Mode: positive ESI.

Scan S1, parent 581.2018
111.0435(68)(C6H7O2+) 347.0903(39)(C21H15O5+) 365.1020(36)(C21H17O6+) 371.0924(74)(C23H15O5+) 375.0849(44)(C22H15O6+) 378.1119(23) 389.1011(119)(C23H17O6+) 399.1268(42)(C18H23O10+) 407.1138(75)(C23H19O7+) 415.1157(48)(C25H19O6+)
417.1324(32)(C25H21O6+) 433.1290(168)(C25H21O7+) 434.1329(30) 435.1456(65) 451.1382(163)(C25H23O8+) 452.1421(76) 453.1535(49)(C25H25O8+) 469.1500(101)(C25H25O9+) 470.1505(81) 471.1445(30)(C28H23O7+)
483.1424(25)(C29H23O7+ loss of C2H10O4) 501.1519(29)(C29H25O8+ loss of C2H8O3) 509.1628(29) 521.1779(84)(C29H29O9+ loss of C2H4O2) 527.1745(69) 535.1946(238)(C30H31O9+ loss of CH2O2) 545.1848(211) 563.1901(566)(C31H31O10+ loss of H2O) 581.2008(999)(precursor)
Annotation: C31H33O11+; most likely C31H32O11 as [M+H]+. No structure assigned. (p = 0.77). Elutes at 7.2 min.

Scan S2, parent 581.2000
111.0444(49)(C6H7O2+) 389.0681(92) 407.1125(62)(C23H19O7+) 417.1318(45)(C25H21O6+) 433.1276(45)(C25H21O7+) 435.1467(39) 467.1337(143)(C25H23O9+) 469.1475(26)(C25H25O9+) 521.1805(71)(C29H29O9+ loss of C2H4O2) 535.1934(208)
545.1808(255)(C31H29O9+ loss of 2 H2O) 563.1891(630)(C31H31O10+ loss of H2O) 581.1986(999)(precursor)
Annotation: Ion formula probably C31H33O11+. (p = 0.61). Elutes at 7.0 min.

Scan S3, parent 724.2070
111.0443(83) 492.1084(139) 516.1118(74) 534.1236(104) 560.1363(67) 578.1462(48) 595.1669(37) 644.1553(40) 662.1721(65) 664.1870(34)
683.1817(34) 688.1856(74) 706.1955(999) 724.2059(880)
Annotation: Mass differences fit H2O to 706.1955. By mass alone: 111.0443 C6H7O2+. Elutes at 6.4 min.

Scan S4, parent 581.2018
111.0445(68)(C6H7O2+) 365.1028(47)(C21H17O6+) 371.0916(30)(C23H15O5+) 375.0883(27) 387.1236(36)(C24H19O5+) 389.1041(45) 407.1179(60) 409.1308(54) 415.1202(22) 417.1363(47)
433.1268(116)(C25H21O7+) 435.1465(39) 451.1367(87)(C25H23O8+) 469.1481(84)(C25H25O9+) 521.1760(107) 535.1952(218)(C30H31O9+ loss of CH2O2) 545.1848(100) 563.1574(40) 563.1911(500)(C31H31O10+ loss of H2O) 581.2015(999)(precursor)
Annotation: C31H33O11+; most likely C31H32O11 as [M+H]+. No structure assigned. This scan alone may not settle the call. (p = 0.72). Elutes at 6.4 min.

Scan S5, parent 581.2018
111.0442(59)(C6H7O2+) 321.0746(40)(C19H13O5+) 365.1050(54) 371.0895(55)(C23H15O5+) 377.1014(41)(C22H17O6+) 389.1014(138)(C23H17O6+) 391.1168(53)(C23H19O6+) 407.1119(167)(C23H19O7+) 415.1148(80) 417.1340(76)(C25H21O6+)
423.1480(41) 433.1284(110)(C25H21O7+) 435.1405(75) 451.1417(175) 452.1456(103)(C25H24O8+•) 453.1504(60) 469.1458(54) 470.1597(100) 521.1772(109) 527.1666(107)
535.1928(221) 545.1807(277)(C31H29O9+ loss of 2 H2O) 563.1910(499)(C31H31O10+ loss of H2O) 581.1985(999)(precursor)
Annotation: C31H33O11+; most likely C31H32O11 as [M+H]+. No structure assigned. (p = 0.77). Elutes at 7.2 min.

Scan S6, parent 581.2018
319.0987(24) 347.0903(31)(C21H15O5+) 349.1056(25)(C21H17O5+) 373.1091(24) 377.1014(29)(C22H17O6+) 387.1256(28) 389.0999(44) 391.1160(31)(C23H19O6+) 395.1126(30)(C22H19O7+) 405.1296(26)
407.1099(23) 415.1192(66) 417.1310(28) 423.1410(20) 433.1296(131)(C25H21O7+) 451.1389(146)(C25H23O8+) 453.1550(47)(C25H25O8+) 469.1496(127)(C25H25O9+) 521.1808(101)(C29H29O9+ loss of C2H4O2) 535.1962(220)(C30H31O9+ loss of CH2O2)
545.1831(37) 563.1915(433)(C31H31O10+ loss of H2O) 581.2005(999)(precursor)
Annotation: C31H33O11+; most likely C31H32O11 as [M+H]+. No structure assigned. This scan alone may not settle the call. (p = 0.72). Elutes at 6.5 min.

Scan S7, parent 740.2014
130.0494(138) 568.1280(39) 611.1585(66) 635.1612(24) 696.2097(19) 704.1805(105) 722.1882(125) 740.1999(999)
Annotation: Mass differences fit H2O to 722.1882, 2 H2O to 704.1805, CO2 to 696.2097, C5H7NO3 to 611.1585. Tentative formulas, best first: C30H39NNaO19+ (100% of fragment height). If right, neutral C30H39NO19, [M+Na]+. Under C30H39NNaO19+: fragment formulas: 722.1882 C30H37NNaO18+, 696.2097 C29H39NNaO17+, 635.1612 C29H31O16+, 130.0494 C5H8NO3+. Elutes at 6.2 min.

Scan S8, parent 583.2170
115.0751(67)(C6H11O2+) 321.0762(24)(C19H13O5+) 339.0837(50) 347.0878(18) 365.1032(45)(C21H17O6+) 389.1007(28)(C23H17O6+) 405.1279(27) 409.1317(26) 423.1431(66)(C24H23O7+) 433.1278(48)(C25H21O7+)
451.1385(350)(C25H23O8+) 469.1499(525)(C25H25O9+) 523.1983(101) 537.2106(83)(C30H33O9+ loss of CH2O2) 565.2042(162)(C31H33O10+ loss of H2O) 583.2183(999)(precursor)
Annotation: C31H35O11+; most likely C31H34O11 as [M+H]+. No structure assigned. This scan alone may not settle the call. (p = 0.87). Elutes at 6.9 min.

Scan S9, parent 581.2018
111.0431(29)(C6H7O2+) 319.0942(16) 335.0956(16) 343.0964(24)(C22H15O4+) 347.0885(25) 365.0992(50) 371.0925(53)(C23H15O5+) 375.0832(30) 387.1224(46)(C24H19O5+) 389.1013(152)(C23H17O6+)
389.1380(18)(C24H21O5+) 391.1152(23) 407.1115(130)(C23H19O7+) 415.1109(34) 417.1338(24)(C25H21O6+) 433.0990(14) 433.1287(140)(C25H21O7+) 435.1437(71)(C25H23O7+) 441.1275(23) 451.1410(130)
452.1467(39) 453.1583(23) 461.1665(16) 469.1473(53)(C25H25O9+) 470.1580(73)(C25H26O9+•) 483.1348(13) 489.1518(29) 521.1794(49)(C29H29O9+ loss of C2H4O2) 527.1679(51)(C31H27O8+ loss of 3 H2O) 535.1953(258)(C30H31O9+ loss of CH2O2)
545.1836(141) 563.1493(23) 563.1927(413)(C31H31O10+ loss of H2O) 581.2017(999)(precursor)
Annotation: C31H33O11+; most likely C31H32O11 as [M+H]+. No structure assigned. (p = 0.76). Elutes at 7.3 min.

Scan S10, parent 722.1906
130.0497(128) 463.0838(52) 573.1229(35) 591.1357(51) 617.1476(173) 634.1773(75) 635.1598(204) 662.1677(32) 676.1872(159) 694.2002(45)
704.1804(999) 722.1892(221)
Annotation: Mass differences fit H2O to 704.1804. Tentative formulas, best first: C30H37NNaO18+ (95% of fragment height). If right, neutral C30H37NO18, [M+Na]+. Under C30H37NNaO18+: peaks explained: 704.1804 C30H35NNaO17+, 676.1872 C29H35NNaO16+, 634.1773 C29H32NO15+, 591.1357 C27H27O15+, 463.0838 C19H20NaO12+, 130.0497 C5H8NO3+. Elutes at 6.4 min.

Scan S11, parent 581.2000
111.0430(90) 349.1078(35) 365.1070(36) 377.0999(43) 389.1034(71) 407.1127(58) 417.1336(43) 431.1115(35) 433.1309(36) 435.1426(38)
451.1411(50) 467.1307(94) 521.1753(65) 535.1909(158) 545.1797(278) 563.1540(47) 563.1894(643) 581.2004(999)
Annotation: Mass differences fit H2O to 563.1894, 2 H2O to 545.1797. Elutes at 7.0 min.

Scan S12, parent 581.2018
111.0443(41)(C6H7O2+) 319.0968(30)(C20H15O4+) 339.0863(18) 347.0881(31) 349.1051(24) 365.1038(57) 367.0839(22) 371.0931(32) 373.1082(27)(C23H17O5+) 375.0863(26)(C22H15O6+)
377.1040(23) 387.1235(46)(C24H19O5+) 389.1032(31)(C23H17O6+) 389.1377(29)(C24H21O5+) 391.1161(30)(C23H19O6+) 405.1277(30) 407.1100(37) 409.1243(16) 415.1151(47) 417.1356(22)
433.1283(150)(C25H21O7+) 435.1426(25)(C25H23O7+) 451.1377(110)(C25H23O8+) 453.1513(29) 469.1493(108)(C25H25O9+) 521.1797(83)(C29H29O9+ loss of C2H4O2) 535.1963(188)(C30H31O9+ loss of CH2O2) 545.1823(101)(C31H29O9+ loss of 2 H2O) 563.1906(489)(C31H31O10+ loss of H2O) 581.2005(999)(precursor)
Annotation: C31H33O11+; most likely C31H32O11 as [M+H]+. No structure assigned. This scan alone may not settle the call. (p = 0.72). Elutes at 6.4 min.

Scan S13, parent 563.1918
111.0433(30)(C6H7O2+) 347.0946(22) 349.1044(48) 387.1288(23)(C17H23O10+) 391.1167(41)(C23H19O6+) 399.1240(33)(C25H19O5+) 415.1199(28) 417.1333(24)(C25H21O6+) 433.1297(25)(C25H21O7+) 435.1446(17)(C25H23O7+)
451.1384(17)(C25H23O8+) 535.1959(104)(C30H31O9+ loss of CO) 545.1799(188)(C31H29O9+ loss of H2O) 563.1907(999)(precursor)
Annotation: Ion formula probably C31H31O10+. (p = 0.62). Elutes at 6.4 min.
Ranked candidates for C31H30O10 [M+H]+: Moromycin B, CC1OC2OC3C(C)OC(c4ccc5c(c4O)C(=O)c4ccc6c(c4C5=O)C(=O)CC(C)(O)C6)CC3OC2CC1=O (0.27); Grincamycin L, CC1OC(OC2CCC(c3ccc4c(c3O)C(=O)c3cc5c(c(O)c3C4=O)CC(C)(O)CC5=O)OC2C)C=CC1=O (0.21); other (0.52)

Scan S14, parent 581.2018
321.0738(18) 339.0869(14) 345.1145(16) 347.0913(39)(C21H15O5+) 361.1104(17) 365.0995(48) 373.1064(19)(C23H17O5+) 375.0865(18)(C22H15O6+) 377.1041(25) 387.1212(33)(C24H19O5+)
389.1014(41)(C23H17O6+) 389.1372(21)(C24H21O5+) 391.1171(32)(C23H19O6+) 405.1326(30)(C24H21O6+) 407.1116(41)(C23H19O7+) 409.1285(22)(C23H21O7+) 415.1169(48)(C25H19O6+) 417.1329(29)(C25H21O6+) 423.1433(41)(C24H23O7+) 433.1283(167)(C25H21O7+)
435.1414(38) 451.1399(117)(C25H23O8+) 453.1534(38)(C25H25O8+) 469.1475(118)(C25H25O9+) 521.1807(82)(C29H29O9+ loss of C2H4O2) 535.1958(209)(C30H31O9+ loss of CH2O2) 539.1924(33)(C29H31O10+ loss of C2H2O) 545.1818(83)(C31H29O9+ loss of 2 H2O) 563.1918(388)(C31H31O10+ loss of H2O) 581.2015(999)(precursor)
Annotation: Ion formula probably C31H33O11+. This scan alone may not settle the call. (p = 0.77). Elutes at 6.5 min.

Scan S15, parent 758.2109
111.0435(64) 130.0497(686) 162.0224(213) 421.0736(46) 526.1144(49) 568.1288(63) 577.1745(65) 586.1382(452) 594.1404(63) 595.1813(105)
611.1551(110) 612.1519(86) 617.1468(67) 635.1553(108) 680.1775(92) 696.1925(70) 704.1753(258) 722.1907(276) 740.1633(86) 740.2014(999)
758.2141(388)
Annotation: Mass differences fit H2O to 740.2014, 2 H2O to 722.1907. By mass alone: 130.0497 C5H8NO3+. Elutes at 6.2 min.

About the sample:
Organism or sample type: Streptomyces sp. MBT84
MS platform: Shimadzu 9030 QTOF mass spectrometer
Sample: treatment: control (no catechol); material: agar culture extract; time: 5 days; medium: minimal medium agar with 1% glycerol, 0.5% mannitol, 25 mM TES
Dataset: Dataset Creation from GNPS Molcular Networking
